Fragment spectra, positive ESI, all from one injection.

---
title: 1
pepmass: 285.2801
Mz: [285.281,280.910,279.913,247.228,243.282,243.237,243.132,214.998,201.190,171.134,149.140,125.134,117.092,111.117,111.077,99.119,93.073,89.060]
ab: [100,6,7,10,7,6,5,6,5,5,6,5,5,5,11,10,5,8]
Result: Best ion formula, uncertain: C18H37O2+. RT 8.6 min.

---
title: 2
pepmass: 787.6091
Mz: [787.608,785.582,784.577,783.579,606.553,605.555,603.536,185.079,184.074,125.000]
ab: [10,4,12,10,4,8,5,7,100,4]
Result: Best ion formula, uncertain: C44H85NO8P+. What was isolated is the M+1 isotope of that ion. RT 8.6 min.

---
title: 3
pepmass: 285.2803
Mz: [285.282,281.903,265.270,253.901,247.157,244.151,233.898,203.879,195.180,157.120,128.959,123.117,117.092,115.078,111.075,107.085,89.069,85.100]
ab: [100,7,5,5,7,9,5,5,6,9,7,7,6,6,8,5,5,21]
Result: Fragments with one fitting formula: 117.092 C6H13O2+, 85.100 C6H13+. RT 8.7 min.

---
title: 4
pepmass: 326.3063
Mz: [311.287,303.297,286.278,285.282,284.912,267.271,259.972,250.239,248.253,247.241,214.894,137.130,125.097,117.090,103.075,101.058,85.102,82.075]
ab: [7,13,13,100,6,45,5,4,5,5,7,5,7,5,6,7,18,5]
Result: Composition C20H40NO2+; not identified further. This scan alone may not settle the call. Much of the strong signal is not assigned to this ion. RT 8.7 min.

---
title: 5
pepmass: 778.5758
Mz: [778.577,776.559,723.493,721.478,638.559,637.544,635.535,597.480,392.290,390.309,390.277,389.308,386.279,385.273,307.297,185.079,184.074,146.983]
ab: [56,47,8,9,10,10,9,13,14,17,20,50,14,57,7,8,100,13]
ion: ["precursor",null,null,null,null,null,null,null,"C20H43NO4P+",null,null,null,null,null,null,null,"C5H15NO4P+","C4H4O4P+"]
Result: Best ion formula, uncertain: C45H81NO7P+. This spectrum alone may not be enough to confirm it. RT 8.8 min.

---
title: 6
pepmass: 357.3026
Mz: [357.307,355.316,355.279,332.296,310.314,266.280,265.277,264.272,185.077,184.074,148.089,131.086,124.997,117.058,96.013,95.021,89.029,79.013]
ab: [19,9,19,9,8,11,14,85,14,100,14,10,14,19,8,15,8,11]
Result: Fragments with one fitting formula: 131.086 C10H11+. RT 8.8 min.

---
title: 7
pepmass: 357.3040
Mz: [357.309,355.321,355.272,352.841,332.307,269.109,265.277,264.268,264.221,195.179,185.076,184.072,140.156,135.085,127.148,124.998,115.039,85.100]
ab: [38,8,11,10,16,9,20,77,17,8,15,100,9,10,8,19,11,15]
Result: Fragments with one fitting formula: 127.148 C9H19+, 115.039 C5H7O3+. RT 8.8 min.

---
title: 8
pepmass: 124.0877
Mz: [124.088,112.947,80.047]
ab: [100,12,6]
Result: Best ion formula, uncertain: C6H10N3+. This scan alone may not settle the call. RT 8.9 min.

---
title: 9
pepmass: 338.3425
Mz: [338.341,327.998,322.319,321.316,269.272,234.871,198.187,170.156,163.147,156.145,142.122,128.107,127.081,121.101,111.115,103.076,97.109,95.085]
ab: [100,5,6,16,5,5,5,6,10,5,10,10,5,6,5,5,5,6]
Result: Best ion formula, uncertain: C22H44NO+. RT 9.0 min.

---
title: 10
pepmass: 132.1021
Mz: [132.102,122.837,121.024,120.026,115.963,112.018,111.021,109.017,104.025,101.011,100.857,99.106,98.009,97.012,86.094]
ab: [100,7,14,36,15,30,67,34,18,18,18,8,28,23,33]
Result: Composition C6H14NO2+; not identified further. Much of the strong signal is not assigned to this ion. RT 9.0 min.

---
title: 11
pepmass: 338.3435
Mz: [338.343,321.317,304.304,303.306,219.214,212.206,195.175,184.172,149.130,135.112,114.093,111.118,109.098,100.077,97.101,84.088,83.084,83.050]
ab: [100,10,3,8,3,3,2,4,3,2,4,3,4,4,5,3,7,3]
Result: C22H44NO+; most likely C22H43NO as [M+H]+. No structure assigned. RT 9.1 min.

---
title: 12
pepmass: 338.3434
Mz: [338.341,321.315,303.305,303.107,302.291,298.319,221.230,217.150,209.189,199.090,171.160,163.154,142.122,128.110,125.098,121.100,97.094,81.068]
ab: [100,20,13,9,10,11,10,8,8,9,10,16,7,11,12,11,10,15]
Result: C22H44NO+; most likely C22H43NO as [M+H]+. No structure assigned. RT 9.1 min.

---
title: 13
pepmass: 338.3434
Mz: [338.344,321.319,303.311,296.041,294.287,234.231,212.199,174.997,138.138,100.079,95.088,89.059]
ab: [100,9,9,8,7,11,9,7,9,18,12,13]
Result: Best ion formula, uncertain: C22H44NO+. RT 9.2 min.

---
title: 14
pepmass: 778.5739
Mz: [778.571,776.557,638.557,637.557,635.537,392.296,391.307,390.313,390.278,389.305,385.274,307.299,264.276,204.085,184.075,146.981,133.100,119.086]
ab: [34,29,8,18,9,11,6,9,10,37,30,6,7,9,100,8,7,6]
ion: ["precursor",null,null,"C43H73O3+",null,"C27H38NO+",null,null,null,"C25H41O3+",null,"C21H39O+",null,null,"C12H10NO+",null,"C10H13+","C9H11+"]
Result: Composition C45H81NO7P+; not identified further. Class: Glycerophospholipids. This scan alone may not settle the call. RT 9.3 min.

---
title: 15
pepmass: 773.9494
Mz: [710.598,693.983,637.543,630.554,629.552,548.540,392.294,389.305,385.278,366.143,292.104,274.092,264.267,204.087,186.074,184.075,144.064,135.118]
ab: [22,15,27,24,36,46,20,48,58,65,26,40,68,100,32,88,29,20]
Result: Fragments with one fitting formula: 135.118 C10H15+. RT 9.3 min.

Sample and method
Source: Mus musculus
Acquired on: Bruker impact HD (Q-TOF)
Preparation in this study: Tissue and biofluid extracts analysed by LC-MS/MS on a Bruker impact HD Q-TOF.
Treatment: poly(I:C) (maternal immune stimulation)
Time: embryonic day 17.5
Material: maternal brain
Data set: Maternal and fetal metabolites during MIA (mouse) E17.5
